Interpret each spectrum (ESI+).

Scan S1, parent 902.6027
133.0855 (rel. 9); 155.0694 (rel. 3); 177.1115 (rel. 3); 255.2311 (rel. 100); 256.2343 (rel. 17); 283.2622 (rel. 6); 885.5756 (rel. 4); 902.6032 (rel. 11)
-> Ion formula probably C44H88NO17+. Confidence 0.66. tR 8.0 min.
Peaks: m/z 255.2311 C16H31O2+; m/z 283.2622 C18H35O2+; m/z 885.5756 C44H85O17+ (loss of NH3); m/z 902.6032 precursor
Structure candidates for C44H84O17 [M+NH4]+, most likely first: CCCCCCCCCCCCCC(=O)OCCOCCOCCOCCOCCOCCOCCOCCOCCOCCOCCOCCOC(=O)CCCCC(=O)O (in silico) 0.10; other 0.90

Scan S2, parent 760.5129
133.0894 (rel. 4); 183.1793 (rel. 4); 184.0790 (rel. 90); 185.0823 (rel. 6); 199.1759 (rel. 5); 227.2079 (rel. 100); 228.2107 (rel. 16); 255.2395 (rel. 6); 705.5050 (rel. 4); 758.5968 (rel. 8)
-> Ion formula probably C40H75NO10P+. Much of the strong signal is not assigned to this ion. tR 9.6 min.

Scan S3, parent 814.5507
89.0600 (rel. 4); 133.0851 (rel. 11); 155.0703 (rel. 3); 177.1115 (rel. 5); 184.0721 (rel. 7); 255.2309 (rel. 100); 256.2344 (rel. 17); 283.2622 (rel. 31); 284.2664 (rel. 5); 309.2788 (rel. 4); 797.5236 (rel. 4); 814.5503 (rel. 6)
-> Ion formula probably C40H80NO15+. Confidence 0.65. tR 8.1 min.
Peaks: m/z 89.0600 C4H9O2+; m/z 177.1115 C8H17O4+; m/z 255.2309 C16H31O2+; m/z 283.2622 C18H35O2+; m/z 309.2788 C20H37O2+; m/z 814.5503 precursor
Structure candidates for C40H76O15 [M+NH4]+, most likely first: CCCCCCCCCCCCCC(=O)OCCOCCOCCOCCOCCOCCOCCOCCOCCOCCOC(=O)CCCCC(=O)O (in silico) 0.16; other 0.84

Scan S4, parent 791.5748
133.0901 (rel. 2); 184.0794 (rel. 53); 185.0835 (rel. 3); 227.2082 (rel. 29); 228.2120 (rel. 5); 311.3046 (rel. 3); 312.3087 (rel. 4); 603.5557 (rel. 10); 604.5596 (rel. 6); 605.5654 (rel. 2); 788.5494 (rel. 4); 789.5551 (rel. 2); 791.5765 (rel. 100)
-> Ion formula probably C45H80N2O7P+. This ion alone may not settle the call. tR 9.4 min.

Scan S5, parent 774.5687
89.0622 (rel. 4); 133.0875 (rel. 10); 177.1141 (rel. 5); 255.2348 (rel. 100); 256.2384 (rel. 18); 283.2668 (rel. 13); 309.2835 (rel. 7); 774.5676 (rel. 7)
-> Tentatively CCCCCCCCCCCCCC(=O)OCCOCCOCCOCCOCCOCCOCCOCCOCCOCCOCCOCCO or a related isomer (C38H76O14, [M+NH4]+). Confidence 0.69. tR 8.1 min.
Peaks: m/z 177.1141 C8H17O4+; m/z 255.2348 C16H31O2+; m/z 283.2668 C18H35O2+; m/z 309.2835 C20H37O2+; m/z 774.5676 precursor
Structure candidates for C38H76O14 [M+NH4]+, most likely first: CCCCCCCCCCCCCC(=O)OCCOCCOCCOCCOCCOCCOCCOCCOCCOCCOCCOCCO 0.69; other 0.31

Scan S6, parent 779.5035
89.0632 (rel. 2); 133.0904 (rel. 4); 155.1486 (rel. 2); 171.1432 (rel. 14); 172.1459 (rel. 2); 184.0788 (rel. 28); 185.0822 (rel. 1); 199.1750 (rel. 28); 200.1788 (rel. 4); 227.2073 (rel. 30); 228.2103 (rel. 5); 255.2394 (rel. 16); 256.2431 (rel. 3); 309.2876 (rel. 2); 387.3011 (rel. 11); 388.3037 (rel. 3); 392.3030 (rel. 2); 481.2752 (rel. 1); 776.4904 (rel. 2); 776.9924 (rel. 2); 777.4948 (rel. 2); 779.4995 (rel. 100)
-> The ion is C42H77KO8P+. This ion alone may not settle the call. tR 9.1 min.

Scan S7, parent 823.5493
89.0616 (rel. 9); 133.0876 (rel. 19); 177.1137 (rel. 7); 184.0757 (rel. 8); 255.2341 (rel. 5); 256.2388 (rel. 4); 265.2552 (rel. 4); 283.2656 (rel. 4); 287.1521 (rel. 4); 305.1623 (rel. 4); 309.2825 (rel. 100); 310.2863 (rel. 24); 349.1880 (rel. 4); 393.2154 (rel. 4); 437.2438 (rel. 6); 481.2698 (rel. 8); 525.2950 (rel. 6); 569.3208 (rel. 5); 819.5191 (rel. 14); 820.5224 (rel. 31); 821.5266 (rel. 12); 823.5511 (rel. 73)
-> Ion formula probably C40H80NaO15+. This ion alone may not settle the call. Confidence 0.65. tR 8.2 min.
Peaks: m/z 89.0616 C4H9O2+; m/z 177.1137 C8H17O4+; m/z 255.2341 C16H31O2+; m/z 309.2825 C20H37O2+; m/z 823.5511 precursor

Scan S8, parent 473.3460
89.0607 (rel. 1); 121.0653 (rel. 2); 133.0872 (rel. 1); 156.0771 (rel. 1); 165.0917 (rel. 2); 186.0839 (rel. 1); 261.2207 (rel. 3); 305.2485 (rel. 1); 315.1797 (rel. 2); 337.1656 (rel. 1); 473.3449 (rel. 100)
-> Ion formula probably C24H50NaO7+. This ion alone may not settle the call. Confidence 0.60. tR 7.9 min.
Peaks: m/z 121.0653 C8H9O+; m/z 165.0917 C10H13O2+; m/z 315.1797 C14H28NaO6+; m/z 473.3449 precursor

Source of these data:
Source given for the study: food metagenome
Acquired on: maXis
Preparation in this study: Standard ethanol extraction; C18 reversed-phase UHPLC; Bruker maXis Impact Q-TOF, positive polarity data-dependent MS/MS.
Run details: material: pork product; treatment: cooked; method: C18 RP-UHPLC, positive polarity, Bruker maXis Impact; extract: ethanol
Dataset: GFOP - Food - Plate5 meat
MassIVE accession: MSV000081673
